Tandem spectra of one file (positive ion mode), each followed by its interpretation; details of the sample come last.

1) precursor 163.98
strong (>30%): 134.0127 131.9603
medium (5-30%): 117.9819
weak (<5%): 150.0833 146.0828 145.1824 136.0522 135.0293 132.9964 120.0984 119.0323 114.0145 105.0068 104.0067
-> Likely inorganic or metal-containing ion. This scan alone may not settle the call. (p = 0.78). RT = 8.4 min

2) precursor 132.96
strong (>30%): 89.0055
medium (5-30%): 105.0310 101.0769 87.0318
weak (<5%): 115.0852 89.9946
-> Likely inorganic or metal-containing ion. This scan alone may not settle the call. (p = 0.78). RT = 8.4 min

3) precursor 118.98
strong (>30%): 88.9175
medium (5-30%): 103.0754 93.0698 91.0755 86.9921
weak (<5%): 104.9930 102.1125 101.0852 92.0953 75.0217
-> Likely inorganic or metal-containing ion. This scan alone may not settle the call. (p = 0.78). RT = 8.4 min

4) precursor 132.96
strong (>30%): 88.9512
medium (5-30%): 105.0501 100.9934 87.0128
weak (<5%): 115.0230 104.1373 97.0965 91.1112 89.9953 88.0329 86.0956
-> Likely inorganic or metal-containing ion. This scan alone may not settle the call. (p = 0.78). RT = 8.4 min

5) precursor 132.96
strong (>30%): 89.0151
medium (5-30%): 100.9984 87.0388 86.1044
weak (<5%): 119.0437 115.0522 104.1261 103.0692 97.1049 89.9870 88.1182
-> Likely inorganic or metal-containing ion. This scan alone may not settle the call. (p = 0.78). RT = 8.3 min

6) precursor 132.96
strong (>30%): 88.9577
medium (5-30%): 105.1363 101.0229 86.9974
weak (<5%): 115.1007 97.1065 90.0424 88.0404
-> Likely inorganic or metal-containing ion. This scan alone may not settle the call. (p = 0.78). RT = 8.4 min

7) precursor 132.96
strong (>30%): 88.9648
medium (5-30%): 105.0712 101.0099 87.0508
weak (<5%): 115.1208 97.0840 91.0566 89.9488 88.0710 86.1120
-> Likely inorganic or metal-containing ion. This scan alone may not settle the call. (p = 0.78). RT = 8.4 min

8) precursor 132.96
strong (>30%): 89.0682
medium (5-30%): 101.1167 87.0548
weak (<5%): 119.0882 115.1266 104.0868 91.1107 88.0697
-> Likely inorganic or metal-containing ion. This scan alone may not settle the call. (p = 0.78). RT = 8.3 min

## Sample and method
Instrument: LTQ Orbitrap Velos (Thermo Scientific)
Run type: pooled QC
Title: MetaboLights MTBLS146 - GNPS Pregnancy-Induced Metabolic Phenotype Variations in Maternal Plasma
